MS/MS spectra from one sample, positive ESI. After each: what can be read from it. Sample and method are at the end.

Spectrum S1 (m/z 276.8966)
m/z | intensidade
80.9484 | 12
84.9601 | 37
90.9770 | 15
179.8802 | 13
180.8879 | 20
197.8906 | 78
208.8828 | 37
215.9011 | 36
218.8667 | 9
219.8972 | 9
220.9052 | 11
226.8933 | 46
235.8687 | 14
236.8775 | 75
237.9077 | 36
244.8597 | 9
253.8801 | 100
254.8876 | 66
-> Reads as inorganic or metal-containing ion. Observed at 3.6 min.

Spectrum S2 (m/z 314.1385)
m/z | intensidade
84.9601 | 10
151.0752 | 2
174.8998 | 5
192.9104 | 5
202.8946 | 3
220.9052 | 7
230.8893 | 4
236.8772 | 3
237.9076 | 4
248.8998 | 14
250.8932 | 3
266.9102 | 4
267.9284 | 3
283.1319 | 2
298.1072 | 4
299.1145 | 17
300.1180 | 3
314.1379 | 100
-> Best ion formula, uncertain: C18H20NO4+. Observed at 3.6 min.

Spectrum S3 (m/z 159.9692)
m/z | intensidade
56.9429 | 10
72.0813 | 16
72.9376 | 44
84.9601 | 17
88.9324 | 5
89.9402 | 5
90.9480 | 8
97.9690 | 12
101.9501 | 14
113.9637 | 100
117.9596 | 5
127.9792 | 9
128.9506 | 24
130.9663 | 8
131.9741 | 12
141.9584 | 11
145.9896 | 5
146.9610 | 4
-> Reads as inorganic or metal-containing ion. Observed at 3.6 min.

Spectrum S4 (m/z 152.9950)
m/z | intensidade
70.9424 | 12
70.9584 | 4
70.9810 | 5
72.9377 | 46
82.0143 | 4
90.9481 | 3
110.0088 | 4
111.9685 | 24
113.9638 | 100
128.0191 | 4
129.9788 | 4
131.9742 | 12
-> Reads as inorganic or metal-containing ion. Observed at 3.6 min.

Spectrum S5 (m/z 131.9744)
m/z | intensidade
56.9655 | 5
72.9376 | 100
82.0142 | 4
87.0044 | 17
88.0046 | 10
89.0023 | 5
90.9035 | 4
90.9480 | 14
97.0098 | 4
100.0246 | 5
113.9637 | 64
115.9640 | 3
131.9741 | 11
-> Likely iron adduct ion: FeC2H6NO2+. Observed at 3.6 min.

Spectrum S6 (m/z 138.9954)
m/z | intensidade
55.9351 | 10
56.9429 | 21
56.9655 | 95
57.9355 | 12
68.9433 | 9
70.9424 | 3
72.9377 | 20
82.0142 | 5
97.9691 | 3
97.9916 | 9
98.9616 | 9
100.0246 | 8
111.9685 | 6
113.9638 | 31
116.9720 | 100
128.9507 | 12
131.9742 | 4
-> Reads as inorganic or metal-containing ion. Observed at 3.6 min.

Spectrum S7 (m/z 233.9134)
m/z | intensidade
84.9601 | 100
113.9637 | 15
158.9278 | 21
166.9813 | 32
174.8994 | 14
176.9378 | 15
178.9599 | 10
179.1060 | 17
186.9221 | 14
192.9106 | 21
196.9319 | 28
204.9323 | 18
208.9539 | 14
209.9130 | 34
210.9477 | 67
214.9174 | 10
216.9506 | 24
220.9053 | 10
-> Reads as inorganic or metal-containing ion. Observed at 3.6 min.

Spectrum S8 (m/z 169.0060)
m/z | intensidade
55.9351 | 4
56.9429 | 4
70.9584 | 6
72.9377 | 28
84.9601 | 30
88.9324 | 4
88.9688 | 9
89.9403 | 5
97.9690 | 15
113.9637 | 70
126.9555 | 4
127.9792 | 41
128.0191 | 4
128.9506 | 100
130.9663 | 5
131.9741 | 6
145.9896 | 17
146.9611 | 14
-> Reads as inorganic or metal-containing ion. Observed at 3.6 min.

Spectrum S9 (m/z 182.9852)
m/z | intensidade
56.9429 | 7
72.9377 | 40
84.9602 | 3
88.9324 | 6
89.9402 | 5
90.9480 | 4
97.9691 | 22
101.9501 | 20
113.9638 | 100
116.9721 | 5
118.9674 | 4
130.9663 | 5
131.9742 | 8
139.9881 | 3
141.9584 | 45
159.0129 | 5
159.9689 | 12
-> Reads as inorganic or metal-containing ion. Observed at 3.6 min.

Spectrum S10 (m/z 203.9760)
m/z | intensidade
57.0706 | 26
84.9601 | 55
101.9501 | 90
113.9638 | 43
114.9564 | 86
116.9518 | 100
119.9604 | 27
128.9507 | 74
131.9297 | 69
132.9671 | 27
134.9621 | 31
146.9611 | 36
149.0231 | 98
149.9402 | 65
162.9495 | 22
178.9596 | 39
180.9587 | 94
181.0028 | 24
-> Reads as inorganic or metal-containing ion. Observed at 3.6 min.

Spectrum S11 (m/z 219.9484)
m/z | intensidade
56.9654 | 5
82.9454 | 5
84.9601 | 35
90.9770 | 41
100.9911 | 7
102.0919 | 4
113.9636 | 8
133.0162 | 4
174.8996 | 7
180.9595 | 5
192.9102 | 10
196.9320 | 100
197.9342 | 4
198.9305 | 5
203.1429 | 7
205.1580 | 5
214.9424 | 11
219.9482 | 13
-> Reads as inorganic or metal-containing ion. Observed at 3.6 min.

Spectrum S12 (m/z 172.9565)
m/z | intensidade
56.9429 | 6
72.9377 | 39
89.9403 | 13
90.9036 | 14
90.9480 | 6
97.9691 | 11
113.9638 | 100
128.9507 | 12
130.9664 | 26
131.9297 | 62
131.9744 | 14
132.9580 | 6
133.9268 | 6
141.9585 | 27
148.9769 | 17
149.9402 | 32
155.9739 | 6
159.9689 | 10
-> Reads as inorganic or metal-containing ion. Observed at 3.6 min.

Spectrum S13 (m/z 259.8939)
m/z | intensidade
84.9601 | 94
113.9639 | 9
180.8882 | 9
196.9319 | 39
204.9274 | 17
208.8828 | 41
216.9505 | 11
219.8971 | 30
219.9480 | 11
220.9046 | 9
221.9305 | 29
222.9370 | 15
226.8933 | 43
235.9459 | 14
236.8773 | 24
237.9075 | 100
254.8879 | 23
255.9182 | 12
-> Reads as inorganic or metal-containing ion. Observed at 3.6 min.

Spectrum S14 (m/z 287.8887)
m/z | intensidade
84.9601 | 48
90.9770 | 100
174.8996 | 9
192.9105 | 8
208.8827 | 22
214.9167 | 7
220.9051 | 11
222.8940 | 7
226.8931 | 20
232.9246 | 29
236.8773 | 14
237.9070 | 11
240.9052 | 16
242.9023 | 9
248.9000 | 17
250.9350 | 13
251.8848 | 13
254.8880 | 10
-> Reads as inorganic or metal-containing ion. Observed at 3.6 min.

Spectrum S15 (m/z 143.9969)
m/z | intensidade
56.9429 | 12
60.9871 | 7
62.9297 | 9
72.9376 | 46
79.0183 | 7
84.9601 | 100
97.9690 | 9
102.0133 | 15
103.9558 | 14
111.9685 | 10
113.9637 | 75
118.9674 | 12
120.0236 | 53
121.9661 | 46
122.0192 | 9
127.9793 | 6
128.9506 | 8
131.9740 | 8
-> Reads as inorganic or metal-containing ion. Observed at 3.5 min.

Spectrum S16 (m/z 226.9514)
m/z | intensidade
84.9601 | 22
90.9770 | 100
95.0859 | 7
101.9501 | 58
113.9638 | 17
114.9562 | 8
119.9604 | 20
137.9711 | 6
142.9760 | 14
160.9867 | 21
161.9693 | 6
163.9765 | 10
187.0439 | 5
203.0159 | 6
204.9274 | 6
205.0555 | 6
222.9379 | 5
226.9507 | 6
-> Reads as inorganic or metal-containing ion. Observed at 3.6 min.

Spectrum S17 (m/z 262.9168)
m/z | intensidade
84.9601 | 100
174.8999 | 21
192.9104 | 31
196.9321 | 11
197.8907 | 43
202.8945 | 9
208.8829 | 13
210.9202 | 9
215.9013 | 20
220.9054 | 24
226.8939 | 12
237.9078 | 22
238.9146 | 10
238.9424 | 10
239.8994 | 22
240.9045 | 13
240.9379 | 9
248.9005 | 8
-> Reads as inorganic or metal-containing ion. Observed at 3.6 min.

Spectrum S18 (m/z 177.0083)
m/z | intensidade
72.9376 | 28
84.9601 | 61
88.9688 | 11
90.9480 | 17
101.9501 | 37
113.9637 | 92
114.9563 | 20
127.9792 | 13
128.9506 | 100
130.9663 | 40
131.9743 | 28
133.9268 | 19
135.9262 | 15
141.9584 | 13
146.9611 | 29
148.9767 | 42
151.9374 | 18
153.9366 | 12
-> Reads as inorganic or metal-containing ion. Observed at 3.6 min.

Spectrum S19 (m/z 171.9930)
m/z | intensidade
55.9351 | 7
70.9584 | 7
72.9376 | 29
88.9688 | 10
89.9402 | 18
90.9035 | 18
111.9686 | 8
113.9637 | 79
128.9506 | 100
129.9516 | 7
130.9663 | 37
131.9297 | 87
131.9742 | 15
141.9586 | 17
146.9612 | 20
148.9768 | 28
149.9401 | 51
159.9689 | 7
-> Reads as inorganic or metal-containing ion. Observed at 3.6 min.

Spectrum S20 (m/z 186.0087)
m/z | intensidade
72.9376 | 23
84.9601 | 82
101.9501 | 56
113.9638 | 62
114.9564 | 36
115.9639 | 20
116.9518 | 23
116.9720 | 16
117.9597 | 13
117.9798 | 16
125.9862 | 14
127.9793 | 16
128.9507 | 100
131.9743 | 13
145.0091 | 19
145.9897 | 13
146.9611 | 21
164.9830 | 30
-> Reads as inorganic or metal-containing ion. Observed at 3.5 min.

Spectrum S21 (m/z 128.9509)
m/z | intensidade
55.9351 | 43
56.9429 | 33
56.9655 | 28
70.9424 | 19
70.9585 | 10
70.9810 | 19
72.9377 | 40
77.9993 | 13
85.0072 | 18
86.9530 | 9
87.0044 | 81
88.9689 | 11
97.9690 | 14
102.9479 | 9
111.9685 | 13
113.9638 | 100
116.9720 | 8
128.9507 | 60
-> Reads as inorganic or metal-containing ion. Observed at 3.6 min.

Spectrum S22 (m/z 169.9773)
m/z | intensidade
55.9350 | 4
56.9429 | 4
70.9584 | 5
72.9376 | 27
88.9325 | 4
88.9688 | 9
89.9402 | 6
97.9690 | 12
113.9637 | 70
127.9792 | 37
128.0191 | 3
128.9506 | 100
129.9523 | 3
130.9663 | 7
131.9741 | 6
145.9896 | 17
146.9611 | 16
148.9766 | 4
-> Reads as inorganic or metal-containing ion. Observed at 3.6 min.

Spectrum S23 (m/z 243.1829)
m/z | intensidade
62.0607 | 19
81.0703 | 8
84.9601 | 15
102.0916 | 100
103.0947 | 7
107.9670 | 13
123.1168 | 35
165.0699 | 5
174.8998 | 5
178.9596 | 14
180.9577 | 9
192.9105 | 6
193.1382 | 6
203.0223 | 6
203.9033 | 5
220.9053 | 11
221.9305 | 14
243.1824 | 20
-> Low-mass fragments fit 123.1168 C9H15+, 102.0916 C5H12NO+, 81.0703 C6H9+. Observed at 3.6 min.

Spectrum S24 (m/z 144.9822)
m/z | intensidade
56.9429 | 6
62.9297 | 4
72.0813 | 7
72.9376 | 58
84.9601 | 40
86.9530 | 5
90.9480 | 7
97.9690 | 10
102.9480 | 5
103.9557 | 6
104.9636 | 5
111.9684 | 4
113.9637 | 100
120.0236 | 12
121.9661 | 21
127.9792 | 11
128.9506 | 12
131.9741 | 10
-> Reads as inorganic or metal-containing ion. Observed at 3.6 min.

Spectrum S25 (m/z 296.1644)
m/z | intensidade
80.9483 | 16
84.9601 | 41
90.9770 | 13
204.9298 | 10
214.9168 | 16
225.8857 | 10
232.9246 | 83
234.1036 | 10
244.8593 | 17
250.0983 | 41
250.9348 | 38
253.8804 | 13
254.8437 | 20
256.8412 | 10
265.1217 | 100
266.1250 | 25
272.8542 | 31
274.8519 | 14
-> Ion formula C19H22NO2+; adduct and structure open. Much of the strong signal is not assigned to this ion. Observed at 3.6 min.

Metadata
Species: Nelumbo nucifera
Instrument: Q Exactive
Study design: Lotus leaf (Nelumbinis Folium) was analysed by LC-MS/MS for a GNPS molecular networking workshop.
This injection: method: Q Exactive; material: leaf
Title: Workshop molecular network
